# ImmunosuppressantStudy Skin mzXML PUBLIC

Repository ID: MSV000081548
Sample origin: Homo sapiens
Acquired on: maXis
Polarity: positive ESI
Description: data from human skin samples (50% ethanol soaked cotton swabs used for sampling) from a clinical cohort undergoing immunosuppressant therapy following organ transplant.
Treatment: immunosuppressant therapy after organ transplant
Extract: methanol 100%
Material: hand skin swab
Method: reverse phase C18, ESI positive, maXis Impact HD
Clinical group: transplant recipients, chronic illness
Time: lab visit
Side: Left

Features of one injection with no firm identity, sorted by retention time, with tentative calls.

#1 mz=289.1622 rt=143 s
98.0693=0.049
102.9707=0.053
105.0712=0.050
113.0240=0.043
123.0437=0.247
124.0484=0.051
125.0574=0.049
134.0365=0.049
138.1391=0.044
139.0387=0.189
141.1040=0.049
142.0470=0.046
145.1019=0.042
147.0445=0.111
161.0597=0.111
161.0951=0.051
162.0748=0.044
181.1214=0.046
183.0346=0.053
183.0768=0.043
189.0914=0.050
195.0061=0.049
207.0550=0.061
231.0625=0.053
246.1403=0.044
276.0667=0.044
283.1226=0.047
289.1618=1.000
Low-mass fragments fit 145.1019 C11H13+.

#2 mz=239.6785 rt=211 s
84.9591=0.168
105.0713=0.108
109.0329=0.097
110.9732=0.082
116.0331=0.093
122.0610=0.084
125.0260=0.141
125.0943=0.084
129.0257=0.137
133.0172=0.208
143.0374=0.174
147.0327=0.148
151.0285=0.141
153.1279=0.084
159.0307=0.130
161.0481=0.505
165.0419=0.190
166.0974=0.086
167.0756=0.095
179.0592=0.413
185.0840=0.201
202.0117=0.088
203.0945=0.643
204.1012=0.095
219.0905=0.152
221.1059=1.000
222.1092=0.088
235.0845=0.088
Unknown.

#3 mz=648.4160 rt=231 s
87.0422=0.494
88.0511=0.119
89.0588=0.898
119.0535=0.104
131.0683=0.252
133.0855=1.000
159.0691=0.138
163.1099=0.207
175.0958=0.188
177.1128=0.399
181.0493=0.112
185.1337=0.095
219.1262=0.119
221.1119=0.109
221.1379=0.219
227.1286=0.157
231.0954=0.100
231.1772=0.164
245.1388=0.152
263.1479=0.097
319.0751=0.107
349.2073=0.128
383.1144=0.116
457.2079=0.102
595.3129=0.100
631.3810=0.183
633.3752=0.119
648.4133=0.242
Tentative composition C29H62NO14+. Confidence 0.58.
Peaks: m/z 648.4133 C29H62NO14+ (precursor); m/z 263.1479 C12H23O6+; m/z 245.1388 C12H21O5+; m/z 227.1286 C12H19O4+; m/z 221.1379 C10H21O5+; m/z 219.1262 C13H17NO2+•; m/z 185.1337 C14H17+; m/z 181.0493 C9H9O4+; m/z 175.0958 C8H15O4+; m/z 89.0588 C4H9O2+
